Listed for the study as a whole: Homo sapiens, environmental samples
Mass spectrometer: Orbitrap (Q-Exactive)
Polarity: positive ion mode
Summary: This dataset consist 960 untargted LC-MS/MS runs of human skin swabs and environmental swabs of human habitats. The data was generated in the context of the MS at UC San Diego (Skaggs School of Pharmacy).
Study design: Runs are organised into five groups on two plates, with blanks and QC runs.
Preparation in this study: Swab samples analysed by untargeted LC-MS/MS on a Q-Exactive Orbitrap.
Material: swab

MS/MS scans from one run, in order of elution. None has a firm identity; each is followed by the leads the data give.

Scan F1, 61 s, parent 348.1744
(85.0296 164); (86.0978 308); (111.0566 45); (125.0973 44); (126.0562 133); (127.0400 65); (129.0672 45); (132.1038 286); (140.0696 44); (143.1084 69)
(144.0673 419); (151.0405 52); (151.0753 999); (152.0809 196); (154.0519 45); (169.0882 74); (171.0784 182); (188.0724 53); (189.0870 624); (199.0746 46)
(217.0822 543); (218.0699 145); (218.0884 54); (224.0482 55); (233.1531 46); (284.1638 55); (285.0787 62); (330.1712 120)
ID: Tentative composition C14H26N3O7+. A better scan would help confirm this.
Peak formulas, by exact mass: m/z 127.0400 C6H7O3+; m/z 144.0673 C9H8N2+•; m/z 151.0753 C9H11O2+ (C5H15N3O5 lost); m/z 171.0784 C10H9N3+•; m/z 189.0870 C7H13N2O4+ (C7H13NO3 lost); m/z 199.0746 C13H11O2+ (CH15N3O5 lost); m/z 217.0822 C8H13N2O5+ (C6H13NO2 lost)

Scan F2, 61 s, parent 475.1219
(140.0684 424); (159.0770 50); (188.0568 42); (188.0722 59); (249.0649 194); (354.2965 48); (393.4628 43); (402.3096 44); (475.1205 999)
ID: Tentative composition C21H24NaO11+. This ion alone may not settle the call.

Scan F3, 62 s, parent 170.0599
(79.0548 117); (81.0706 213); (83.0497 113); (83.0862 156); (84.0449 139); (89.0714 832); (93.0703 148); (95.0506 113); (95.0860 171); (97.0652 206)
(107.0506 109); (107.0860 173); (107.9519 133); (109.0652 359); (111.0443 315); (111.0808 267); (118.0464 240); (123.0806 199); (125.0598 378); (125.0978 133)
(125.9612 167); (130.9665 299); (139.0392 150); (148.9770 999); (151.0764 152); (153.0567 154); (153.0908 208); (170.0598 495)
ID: Ion formula C11H8NO+; adduct and structure open. This ion alone may not settle the call. Much of the strong signal is not assigned to this ion.

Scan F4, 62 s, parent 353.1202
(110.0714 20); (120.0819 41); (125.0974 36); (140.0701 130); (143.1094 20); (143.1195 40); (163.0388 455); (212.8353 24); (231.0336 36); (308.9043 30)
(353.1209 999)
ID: Tentative composition C15H22NaO8+. A better scan would help confirm this.
Peak formulas, by exact mass: m/z 163.0388 C9H7O3+ (C6H15NaO5 lost); m/z 353.1209 C15H22NaO8+ precursor

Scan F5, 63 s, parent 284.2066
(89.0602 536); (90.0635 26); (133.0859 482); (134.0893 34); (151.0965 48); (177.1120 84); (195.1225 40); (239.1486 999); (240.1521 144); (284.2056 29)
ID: [M+NH4]+ of C12H26O6; best candidate, uncertain: 3,6,9,12,15-Pentaoxaheptadecan-1-ol, CCOCCOCCOCCOCCOCCO.
Peak formulas, by exact mass: m/z 89.0602 C4H9O2+ (C8H21NO4 lost); m/z 133.0859 C6H13O3+ (C6H17NO3 lost); m/z 151.0965 C6H15O4+ (C6H15NO2 lost); m/z 239.1486 C10H23O6+ (C2H7N lost); m/z 284.2056 C12H30NO6+ precursor
Ranked candidates for C12H26O6 [M+NH4]+: 3,6,9,12,15-Pentaoxaheptadecan-1-ol, CCOCCOCCOCCOCCOCCO (0.55); not listed (0.45)

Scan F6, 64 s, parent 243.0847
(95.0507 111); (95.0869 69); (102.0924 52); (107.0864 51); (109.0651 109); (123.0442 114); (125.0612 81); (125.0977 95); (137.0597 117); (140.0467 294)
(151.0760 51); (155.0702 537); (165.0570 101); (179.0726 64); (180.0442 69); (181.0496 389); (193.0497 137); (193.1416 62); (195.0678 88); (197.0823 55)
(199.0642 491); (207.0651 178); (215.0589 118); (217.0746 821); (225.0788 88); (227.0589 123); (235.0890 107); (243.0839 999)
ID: Tentative composition C9H16NaO6+. This ion alone may not settle the call.

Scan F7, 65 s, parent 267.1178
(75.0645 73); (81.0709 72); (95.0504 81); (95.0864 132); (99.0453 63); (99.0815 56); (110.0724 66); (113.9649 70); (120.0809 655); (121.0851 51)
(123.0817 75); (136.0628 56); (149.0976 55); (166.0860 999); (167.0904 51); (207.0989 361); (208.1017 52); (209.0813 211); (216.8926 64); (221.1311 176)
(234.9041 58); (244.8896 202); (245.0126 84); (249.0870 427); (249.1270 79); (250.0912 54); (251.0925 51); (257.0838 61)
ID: By mass alone: 120.0809 C8H10N+, 95.0864 C7H11+. No formula scored well. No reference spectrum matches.

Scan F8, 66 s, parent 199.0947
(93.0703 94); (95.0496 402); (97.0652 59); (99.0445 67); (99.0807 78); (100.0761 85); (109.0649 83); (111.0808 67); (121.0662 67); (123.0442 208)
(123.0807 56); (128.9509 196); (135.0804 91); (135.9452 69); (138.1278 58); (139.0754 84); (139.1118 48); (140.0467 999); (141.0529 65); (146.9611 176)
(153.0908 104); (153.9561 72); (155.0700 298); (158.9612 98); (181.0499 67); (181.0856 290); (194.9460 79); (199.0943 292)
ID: Ion formula C8H16NaO4+; adduct and structure open. This ion alone may not settle the call.

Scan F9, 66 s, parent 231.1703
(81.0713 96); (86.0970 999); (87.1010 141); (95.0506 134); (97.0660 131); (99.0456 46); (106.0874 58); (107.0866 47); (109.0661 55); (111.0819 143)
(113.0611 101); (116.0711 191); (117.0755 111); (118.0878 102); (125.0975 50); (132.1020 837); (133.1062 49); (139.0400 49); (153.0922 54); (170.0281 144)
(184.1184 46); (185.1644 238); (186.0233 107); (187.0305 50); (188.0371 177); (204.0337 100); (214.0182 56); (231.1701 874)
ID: Likely formula C11H22N2O3 ([M+H]+, ion C11H23N2O3+). Likely class: Carboxylic acids and derivatives. A better scan would help confirm this.
Peak formulas, by exact mass: m/z 86.0970 C5H12N+ (C6H11NO3 lost); m/z 107.0866 C8H11+ (C3H12N2O3 lost); m/z 116.0711 C5H10NO2+ (C6H13NO lost); m/z 132.1020 C6H14NO2+ (C5H9NO lost); m/z 185.1644 C10H21N2O+ (CH2O2 lost); m/z 231.1701 C11H23N2O3+ precursor

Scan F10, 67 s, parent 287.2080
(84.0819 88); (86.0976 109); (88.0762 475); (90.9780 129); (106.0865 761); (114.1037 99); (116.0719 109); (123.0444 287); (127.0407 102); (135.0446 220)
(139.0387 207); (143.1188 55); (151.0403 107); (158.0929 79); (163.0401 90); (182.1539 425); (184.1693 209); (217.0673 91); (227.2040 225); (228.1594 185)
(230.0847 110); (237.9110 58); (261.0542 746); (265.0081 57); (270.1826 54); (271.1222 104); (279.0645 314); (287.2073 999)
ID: By mass alone: 143.1188 C7H15N2O+, 106.0865 C4H12NO2+, 88.0762 C4H10NO+. No formula scored well. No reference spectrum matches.

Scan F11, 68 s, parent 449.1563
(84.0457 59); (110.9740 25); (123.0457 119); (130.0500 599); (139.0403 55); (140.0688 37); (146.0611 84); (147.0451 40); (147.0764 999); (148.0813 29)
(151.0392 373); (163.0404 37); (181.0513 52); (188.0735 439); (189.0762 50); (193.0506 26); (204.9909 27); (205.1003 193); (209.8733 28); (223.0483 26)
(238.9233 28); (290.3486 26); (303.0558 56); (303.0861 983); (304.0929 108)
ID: Likely formula C21H24N2O9 ([M+H]+, ion C21H25N2O9+).
Peak formulas, by exact mass: m/z 130.0500 C5H8NO3+; m/z 146.0611 C9H8NO+; m/z 147.0764 C5H11N2O3+; m/z 151.0392 C8H7O3+; m/z 205.1003 C16H13+; m/z 303.0861 C16H15O6+ (C5H10N2O3 lost); m/z 304.0929 C16H16O6+•
Ranked candidates for C21H24N2O9 [M+H]+: NC(=O)CCC(NCc1c(O)cc(O)c2c1OC(c1ccc(O)c(O)c1)C(O)C2)C(=O)O (in silico) (0.15); not listed (0.85)

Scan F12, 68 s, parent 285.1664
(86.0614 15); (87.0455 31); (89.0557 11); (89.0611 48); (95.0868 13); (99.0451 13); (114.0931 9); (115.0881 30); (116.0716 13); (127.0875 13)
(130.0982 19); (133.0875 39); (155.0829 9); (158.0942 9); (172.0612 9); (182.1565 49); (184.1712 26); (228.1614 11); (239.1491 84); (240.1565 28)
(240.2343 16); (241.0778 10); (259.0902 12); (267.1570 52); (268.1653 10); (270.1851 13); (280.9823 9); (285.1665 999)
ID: Losses from the precursor: H2O to 267.1570. No formula scored well. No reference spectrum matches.

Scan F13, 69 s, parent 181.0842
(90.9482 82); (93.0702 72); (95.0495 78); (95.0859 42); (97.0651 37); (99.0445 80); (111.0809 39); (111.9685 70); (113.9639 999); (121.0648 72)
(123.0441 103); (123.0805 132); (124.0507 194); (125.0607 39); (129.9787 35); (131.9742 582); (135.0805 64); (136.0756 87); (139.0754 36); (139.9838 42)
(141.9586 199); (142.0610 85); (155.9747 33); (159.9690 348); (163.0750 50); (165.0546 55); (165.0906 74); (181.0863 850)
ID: By mass alone: 142.0610 C5H8N3O2+, 135.0805 C9H11O+, 124.0507 C5H6N3O+, 123.0805 C8H11O+, 123.0441 C7H7O2+, 121.0648 C8H9O+, 99.0445 C5H7O2+. No formula scored well. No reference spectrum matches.

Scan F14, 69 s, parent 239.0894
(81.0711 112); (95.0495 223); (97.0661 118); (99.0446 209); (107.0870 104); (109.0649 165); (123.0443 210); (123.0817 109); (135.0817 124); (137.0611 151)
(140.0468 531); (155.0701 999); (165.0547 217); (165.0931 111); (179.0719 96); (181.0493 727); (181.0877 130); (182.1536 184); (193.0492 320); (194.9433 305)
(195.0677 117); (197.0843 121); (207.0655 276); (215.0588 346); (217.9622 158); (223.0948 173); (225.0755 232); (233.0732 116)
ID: Tentative composition C10H16NaO5+. This ion alone may not settle the call.

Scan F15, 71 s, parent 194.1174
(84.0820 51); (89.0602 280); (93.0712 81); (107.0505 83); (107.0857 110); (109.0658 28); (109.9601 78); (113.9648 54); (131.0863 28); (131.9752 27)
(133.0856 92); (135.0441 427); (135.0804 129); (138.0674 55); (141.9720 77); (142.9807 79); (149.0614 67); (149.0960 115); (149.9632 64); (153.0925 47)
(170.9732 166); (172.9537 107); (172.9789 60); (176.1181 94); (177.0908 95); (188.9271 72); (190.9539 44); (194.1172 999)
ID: Ion formula C11H16NO2+; adduct and structure open.

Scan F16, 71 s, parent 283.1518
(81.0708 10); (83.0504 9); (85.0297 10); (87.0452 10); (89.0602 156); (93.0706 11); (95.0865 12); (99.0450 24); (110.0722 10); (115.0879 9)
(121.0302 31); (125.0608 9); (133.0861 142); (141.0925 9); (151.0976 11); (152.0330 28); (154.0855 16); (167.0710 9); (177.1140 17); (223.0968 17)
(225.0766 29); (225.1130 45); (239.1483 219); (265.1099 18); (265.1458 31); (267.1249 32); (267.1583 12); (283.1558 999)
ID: By mass alone: 133.0861 C6H13O3+, 89.0602 C4H9O2+. No formula scored well. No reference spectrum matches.

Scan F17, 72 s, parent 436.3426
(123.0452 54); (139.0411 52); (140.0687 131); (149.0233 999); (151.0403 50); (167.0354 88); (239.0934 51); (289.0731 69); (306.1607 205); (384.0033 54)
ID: Tentative composition C26H46NO4+. A better scan would help confirm this.
Peak formulas, by exact mass: m/z 149.0233 C8H5O3+
Ranked candidates for C26H42O4 [M+NH4]+: Dinonyl phthalate, CCCCCCCCCOC(=O)c1ccccc1C(=O)OCCCCCCCCC (0.16); 2-octadecoxycarbonylbenzoic acid, CCCCCCCCCCCCCCCCCCOC(=O)c1ccccc1C(=O)O (0.06); 2-(16-methylheptadecan-7-yloxycarbonyl)benzoic acid, CCCCCCC(CCCCCCCCC(C)C)OC(=O)c1ccccc1C(=O)O (0.04); Octyl decyl phthalate, CCCCCCCCCCOC(=O)c1ccccc1C(=O)OCCCCCCCC (0.04); 2-(11-methylheptadecoxycarbonyl)benzoic acid, CCCCCCC(C)CCCCCCCCCCOC(=O)c1ccccc1C(=O)O (0.03); not listed (0.67)

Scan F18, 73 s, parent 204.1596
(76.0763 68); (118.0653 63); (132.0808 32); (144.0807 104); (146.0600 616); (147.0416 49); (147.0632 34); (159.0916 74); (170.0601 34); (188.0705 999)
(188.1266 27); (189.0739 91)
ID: Tentative composition C10H22NO3+. A better scan would help confirm this. Much of the strong signal is not assigned to this ion.

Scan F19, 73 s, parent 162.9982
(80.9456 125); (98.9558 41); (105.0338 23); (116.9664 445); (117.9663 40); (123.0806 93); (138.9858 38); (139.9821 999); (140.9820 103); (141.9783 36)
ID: Reads as inorganic or metal-containing ion.
